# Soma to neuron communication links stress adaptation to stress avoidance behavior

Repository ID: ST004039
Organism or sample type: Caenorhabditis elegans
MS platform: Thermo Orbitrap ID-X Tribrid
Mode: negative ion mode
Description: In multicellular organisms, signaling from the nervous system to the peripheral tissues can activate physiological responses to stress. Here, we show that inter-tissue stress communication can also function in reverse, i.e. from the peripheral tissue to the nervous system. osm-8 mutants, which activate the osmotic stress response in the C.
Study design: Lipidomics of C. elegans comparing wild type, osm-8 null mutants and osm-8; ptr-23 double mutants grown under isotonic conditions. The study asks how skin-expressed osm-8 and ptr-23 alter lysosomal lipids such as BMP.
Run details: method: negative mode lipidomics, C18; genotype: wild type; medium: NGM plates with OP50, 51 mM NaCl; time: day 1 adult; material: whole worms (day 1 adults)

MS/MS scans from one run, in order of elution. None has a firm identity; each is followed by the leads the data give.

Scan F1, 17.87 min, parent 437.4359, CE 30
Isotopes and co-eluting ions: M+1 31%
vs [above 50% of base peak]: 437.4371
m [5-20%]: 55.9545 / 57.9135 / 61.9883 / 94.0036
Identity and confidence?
Best ion formula, uncertain: C29H57O2-. This scan alone may not settle the call.

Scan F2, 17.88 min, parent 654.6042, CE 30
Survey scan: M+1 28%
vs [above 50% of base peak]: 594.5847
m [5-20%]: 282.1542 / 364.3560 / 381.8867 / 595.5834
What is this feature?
Ion formula C40H80NO5-; adduct and structure open. This scan alone may not settle the call.

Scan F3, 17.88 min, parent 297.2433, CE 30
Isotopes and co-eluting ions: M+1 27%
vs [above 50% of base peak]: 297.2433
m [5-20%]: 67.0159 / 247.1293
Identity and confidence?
Best ion formula, uncertain: C18H33O3-. This scan alone may not settle the call.

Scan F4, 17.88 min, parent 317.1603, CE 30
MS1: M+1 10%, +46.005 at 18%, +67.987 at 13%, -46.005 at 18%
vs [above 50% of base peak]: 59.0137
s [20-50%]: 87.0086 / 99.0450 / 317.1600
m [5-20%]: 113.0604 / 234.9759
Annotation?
Best ion formula, uncertain: C15H25O7-.
Assigned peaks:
- 59.0137 C2H3O2-
- 87.0086 C3H3O3-
- 99.0450 C5H7O2-
- 113.0604 C6H9O2-
- 317.1600 precursor

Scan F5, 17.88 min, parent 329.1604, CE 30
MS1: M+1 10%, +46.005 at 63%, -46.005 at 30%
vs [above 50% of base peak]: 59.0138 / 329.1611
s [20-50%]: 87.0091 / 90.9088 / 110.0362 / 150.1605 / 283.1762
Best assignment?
Best ion formula, uncertain: C16H25O7-. This scan alone may not settle the call.
Assigned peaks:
- 59.0138 C2H3O2-
- 87.0091 C3H3O3-
- 329.1611 precursor

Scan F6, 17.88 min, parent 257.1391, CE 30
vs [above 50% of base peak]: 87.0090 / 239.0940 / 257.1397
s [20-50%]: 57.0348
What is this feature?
Best ion formula, uncertain: C13H21O5-. The spectrum may be mixed.
Assigned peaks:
- 57.0348 C3H5O-
- 87.0090 C3H3O3-
- 257.1397 precursor

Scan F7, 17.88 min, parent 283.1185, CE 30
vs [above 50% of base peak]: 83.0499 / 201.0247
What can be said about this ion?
Best ion formula, uncertain: C14H19O6-. This scan alone may not settle the call. The spectrum may be mixed.

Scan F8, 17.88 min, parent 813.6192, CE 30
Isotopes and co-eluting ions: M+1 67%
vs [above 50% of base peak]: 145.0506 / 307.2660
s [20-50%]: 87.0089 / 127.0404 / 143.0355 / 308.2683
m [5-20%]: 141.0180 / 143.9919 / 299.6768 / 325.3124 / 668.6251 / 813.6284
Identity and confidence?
Best ion formula, uncertain: C46H87NO8P-.

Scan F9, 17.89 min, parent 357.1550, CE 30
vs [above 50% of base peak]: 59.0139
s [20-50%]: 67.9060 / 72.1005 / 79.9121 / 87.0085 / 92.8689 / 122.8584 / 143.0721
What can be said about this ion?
Ion formula C17H25O8-; adduct and structure open. This scan alone may not settle the call. The spectrum may be mixed.
Assigned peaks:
- 59.0139 C2H3O2-
- 87.0085 C3H3O3-
- 143.0721 C7H11O3-

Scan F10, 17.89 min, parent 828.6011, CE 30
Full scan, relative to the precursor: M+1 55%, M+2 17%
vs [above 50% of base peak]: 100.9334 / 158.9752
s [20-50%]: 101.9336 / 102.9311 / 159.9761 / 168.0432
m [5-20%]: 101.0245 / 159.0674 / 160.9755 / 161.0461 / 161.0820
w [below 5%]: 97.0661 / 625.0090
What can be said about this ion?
No annotation.

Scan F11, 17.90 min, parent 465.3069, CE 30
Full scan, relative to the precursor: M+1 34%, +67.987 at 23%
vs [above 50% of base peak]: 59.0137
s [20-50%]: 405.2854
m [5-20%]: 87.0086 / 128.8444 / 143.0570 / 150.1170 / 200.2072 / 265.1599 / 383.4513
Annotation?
Neutral losses: C2H4O2 to 405.2854. Tentative formulas, best first: C23H45O9- (51% of fragment height).

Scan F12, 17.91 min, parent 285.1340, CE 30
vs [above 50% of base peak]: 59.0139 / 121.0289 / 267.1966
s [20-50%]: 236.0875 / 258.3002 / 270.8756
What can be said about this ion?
Best ion formula, uncertain: C14H21O6-. This scan alone may not settle the call. The spectrum may be mixed.
Assigned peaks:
- 59.0139 C2H3O2-
- 121.0289 C7H5O2-

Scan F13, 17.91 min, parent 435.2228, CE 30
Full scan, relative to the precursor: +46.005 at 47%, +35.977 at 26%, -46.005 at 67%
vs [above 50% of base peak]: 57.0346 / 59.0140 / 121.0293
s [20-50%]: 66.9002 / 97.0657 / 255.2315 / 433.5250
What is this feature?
Best ion formula, uncertain: C20H35O10-. This scan alone may not settle the call.
Assigned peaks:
- 57.0346 C3H5O-
- 59.0140 C2H3O2-
- 97.0657 C6H9O-
- 121.0293 C7H5O2-

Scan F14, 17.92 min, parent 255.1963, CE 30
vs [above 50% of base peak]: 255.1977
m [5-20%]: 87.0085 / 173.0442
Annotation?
Best ion formula, uncertain: C15H27O3-. The spectrum may be mixed.
Assigned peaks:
- 87.0085 C3H3O3-
- 255.1977 precursor

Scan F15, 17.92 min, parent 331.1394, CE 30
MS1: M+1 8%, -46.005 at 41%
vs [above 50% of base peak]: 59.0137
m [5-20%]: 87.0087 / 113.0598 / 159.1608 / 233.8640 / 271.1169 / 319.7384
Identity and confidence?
Ion formula C15H23O8-; adduct and structure open. This scan alone may not settle the call.
Assigned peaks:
- 59.0137 C2H3O2-
- 87.0087 C3H3O3-
- 113.0598 C6H9O2-

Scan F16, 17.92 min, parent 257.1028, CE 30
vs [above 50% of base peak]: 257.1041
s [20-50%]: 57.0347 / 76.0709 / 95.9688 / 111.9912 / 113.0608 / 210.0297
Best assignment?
Ion formula C12H17O6-; adduct and structure open. This scan alone may not settle the call. The spectrum may be mixed.

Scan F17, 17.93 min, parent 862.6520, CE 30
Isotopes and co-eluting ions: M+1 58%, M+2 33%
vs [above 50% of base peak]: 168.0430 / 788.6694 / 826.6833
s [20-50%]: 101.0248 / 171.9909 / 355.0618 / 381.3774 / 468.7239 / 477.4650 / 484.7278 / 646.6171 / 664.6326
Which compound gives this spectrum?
Ion formula C47H93NO10P-; adduct and structure open. This scan alone may not settle the call.

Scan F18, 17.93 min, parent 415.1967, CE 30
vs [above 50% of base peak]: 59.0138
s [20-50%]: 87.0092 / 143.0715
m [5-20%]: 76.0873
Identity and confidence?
Best ion formula, uncertain: C20H31O9-. The spectrum may be mixed.
Assigned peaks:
- 59.0138 C2H3O2-
- 87.0092 C3H3O3-
- 143.0715 C7H11O3-

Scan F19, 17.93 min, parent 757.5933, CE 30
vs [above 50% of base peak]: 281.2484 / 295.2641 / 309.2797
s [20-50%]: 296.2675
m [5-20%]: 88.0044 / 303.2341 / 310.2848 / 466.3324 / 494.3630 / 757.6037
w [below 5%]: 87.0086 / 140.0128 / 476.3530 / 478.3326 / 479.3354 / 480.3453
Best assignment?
Lipid PE O-38:2 (C43H84NO7P, [M-H]-); chains and positions are not fixed. The selected precursor is its M+1 isotope peak.
